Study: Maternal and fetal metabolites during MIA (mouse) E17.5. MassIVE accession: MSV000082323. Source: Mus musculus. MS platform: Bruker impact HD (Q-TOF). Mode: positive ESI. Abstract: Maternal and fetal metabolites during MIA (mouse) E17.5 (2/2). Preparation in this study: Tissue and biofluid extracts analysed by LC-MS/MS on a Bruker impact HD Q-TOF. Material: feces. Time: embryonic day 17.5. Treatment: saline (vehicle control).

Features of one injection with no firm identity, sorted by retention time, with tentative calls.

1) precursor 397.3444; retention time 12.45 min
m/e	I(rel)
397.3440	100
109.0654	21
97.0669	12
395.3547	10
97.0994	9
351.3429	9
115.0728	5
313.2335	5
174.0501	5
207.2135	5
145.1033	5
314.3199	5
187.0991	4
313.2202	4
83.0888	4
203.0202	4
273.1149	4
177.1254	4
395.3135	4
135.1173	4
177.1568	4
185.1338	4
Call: Best ion formula, uncertain: C28H45O+. This scan alone may not settle the call.

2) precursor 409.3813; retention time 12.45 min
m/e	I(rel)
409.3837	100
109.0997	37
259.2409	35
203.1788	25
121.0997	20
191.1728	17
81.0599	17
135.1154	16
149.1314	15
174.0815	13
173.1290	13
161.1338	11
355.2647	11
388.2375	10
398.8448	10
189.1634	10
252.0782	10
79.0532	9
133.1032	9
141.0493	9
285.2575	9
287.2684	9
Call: Best ion formula, uncertain: C30H49+.

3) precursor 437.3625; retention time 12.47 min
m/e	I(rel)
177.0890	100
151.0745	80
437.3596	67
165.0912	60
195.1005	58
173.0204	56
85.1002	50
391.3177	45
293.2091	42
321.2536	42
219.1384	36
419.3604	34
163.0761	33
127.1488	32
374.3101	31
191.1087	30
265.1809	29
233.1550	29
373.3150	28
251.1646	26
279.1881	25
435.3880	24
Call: Best ion formula, uncertain: C27H49O4+. This scan alone may not settle the call.

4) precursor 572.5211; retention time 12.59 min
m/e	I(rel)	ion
572.5253	100	C34H70NO5+ precursor
282.2769	80	C18H36NO+
554.5122	77	C34H68NO4+ (H2O lost)
264.2707	29
300.2913	21
555.5087	15
301.2981	14
265.2497	12
164.9227	11
265.2672	9
570.9783	9
254.2791	9
539.5000	9
175.1288	8
554.4551	8
536.4838	7
204.1523	7
119.0838	7
314.2669	7	C18H36NO3+
257.2224	6
95.0864	6
467.3195	6
Call: Ion formula C34H70NO5+; adduct and structure open. This scan alone may not settle the call. Confidence 0.95.

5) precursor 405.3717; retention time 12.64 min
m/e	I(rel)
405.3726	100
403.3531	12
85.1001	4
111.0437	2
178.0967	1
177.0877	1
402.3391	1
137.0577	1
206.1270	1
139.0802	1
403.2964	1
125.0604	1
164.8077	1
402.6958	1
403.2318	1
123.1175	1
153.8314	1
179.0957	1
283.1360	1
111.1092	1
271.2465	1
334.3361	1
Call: Best ion formula, uncertain: C27H49O2+. This scan alone may not settle the call.

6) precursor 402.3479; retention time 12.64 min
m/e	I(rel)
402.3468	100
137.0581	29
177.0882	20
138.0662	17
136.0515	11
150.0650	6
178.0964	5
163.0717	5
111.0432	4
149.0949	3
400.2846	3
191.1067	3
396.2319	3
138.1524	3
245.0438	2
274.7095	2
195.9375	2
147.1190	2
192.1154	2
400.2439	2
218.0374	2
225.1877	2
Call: Candidate ion formulas, none certain: C25H44N3O+, score 0.10. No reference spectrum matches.

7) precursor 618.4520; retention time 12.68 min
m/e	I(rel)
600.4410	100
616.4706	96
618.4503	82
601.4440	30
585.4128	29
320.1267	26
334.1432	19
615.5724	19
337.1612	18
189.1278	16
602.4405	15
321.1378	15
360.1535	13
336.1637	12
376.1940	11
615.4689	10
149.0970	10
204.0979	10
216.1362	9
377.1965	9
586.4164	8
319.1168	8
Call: Best ion formula, uncertain: C40H60NO4+.

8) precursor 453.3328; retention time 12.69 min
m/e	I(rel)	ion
453.3328	100	C28H46NaO3+ precursor
187.0353	45	C9H8NaO3+
188.0384	4
205.0442	2
183.0395	2
Call: Best ion formula, uncertain: C28H46NaO3+. Confidence 0.58.
Structure candidates for C28H46O3 [M+Na]+, most likely first: Cc1c(O)cc2c(c1C=O)OC(C)(CCCC(C)CCCC(C)CCCC(C)C)CC2: 0.11 | Cc1cc(O)c(C=O)c2c1OC(C)(CCCC(C)CCCC(C)CCCC(C)C)CC2: 0.10 | CC(=O)c1c(O)ccc2c1OC(C)(CCCC(C)CCCC(C)CCCC(C)C)CC2: 0.06 | CC(=O)c1cc2c(cc1O)OC(C)(CCCC(C)CCCC(C)CCCC(C)C)CC2: 0.04 | something else: 0.69

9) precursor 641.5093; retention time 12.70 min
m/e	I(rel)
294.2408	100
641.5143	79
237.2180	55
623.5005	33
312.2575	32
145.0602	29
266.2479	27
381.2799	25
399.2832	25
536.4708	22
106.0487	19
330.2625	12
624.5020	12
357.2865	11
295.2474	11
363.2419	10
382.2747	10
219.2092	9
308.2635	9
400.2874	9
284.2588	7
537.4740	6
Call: By mass alone: 145.0602 C5H9N2O3+, 106.0487 C3H8NO3+. Formula: undetermined. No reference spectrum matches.

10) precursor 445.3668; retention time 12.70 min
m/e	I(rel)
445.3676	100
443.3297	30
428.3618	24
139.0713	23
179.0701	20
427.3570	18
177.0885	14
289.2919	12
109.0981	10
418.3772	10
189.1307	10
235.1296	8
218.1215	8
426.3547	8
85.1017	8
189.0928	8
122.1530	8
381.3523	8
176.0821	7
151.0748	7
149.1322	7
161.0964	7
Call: Best ion formula, uncertain: C29H49O3+.

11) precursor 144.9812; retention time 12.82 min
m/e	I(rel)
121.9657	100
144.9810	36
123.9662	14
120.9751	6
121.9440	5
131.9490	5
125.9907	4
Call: Likely inorganic or metal-containing ion. Confidence 0.80.

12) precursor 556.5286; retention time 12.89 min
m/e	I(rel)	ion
556.5303	100	C34H70NO4+ precursor
538.5192	63	C34H68NO3+ (H2O lost)
284.2942	28	C18H38NO+
520.5101	24
539.5236	20
270.2790	16	C17H36NO+
266.2821	15	C18H36N+
521.5091	9
252.2679	8	C17H34N+
254.2463	8	C16H32NO+
536.4964	7
554.5146	6
302.3062	5
95.0846	5	C7H11+
285.2984	4
268.2621	4	C17H34NO+
81.0702	3	C6H9+
540.5278	3
267.2863	3
288.2910	3
553.3464	3
276.1296	3
Call: Probably Cer 34:0;O3, C34H69NO4, as [M+H]+. Confidence 0.84.

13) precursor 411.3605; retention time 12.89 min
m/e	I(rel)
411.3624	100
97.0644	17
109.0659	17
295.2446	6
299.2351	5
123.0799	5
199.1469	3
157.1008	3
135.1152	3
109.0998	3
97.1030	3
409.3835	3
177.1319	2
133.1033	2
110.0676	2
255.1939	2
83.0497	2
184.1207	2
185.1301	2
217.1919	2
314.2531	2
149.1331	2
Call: Best ion formula, uncertain: C29H47O+.

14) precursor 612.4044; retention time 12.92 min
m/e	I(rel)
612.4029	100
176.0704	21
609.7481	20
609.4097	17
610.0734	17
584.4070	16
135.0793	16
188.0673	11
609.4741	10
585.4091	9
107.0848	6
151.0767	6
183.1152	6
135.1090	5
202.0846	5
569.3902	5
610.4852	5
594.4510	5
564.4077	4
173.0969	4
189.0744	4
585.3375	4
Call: Losses from the precursor: CO to 584.4070. By mass alone: 107.0848 C8H11+. Formula: undetermined. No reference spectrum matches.

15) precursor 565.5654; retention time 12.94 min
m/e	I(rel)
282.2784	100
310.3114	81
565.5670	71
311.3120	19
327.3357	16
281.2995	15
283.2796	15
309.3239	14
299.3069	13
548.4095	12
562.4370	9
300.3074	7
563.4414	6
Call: Ion formula C36H73N2O2+; adduct and structure open. This scan alone may not settle the call.
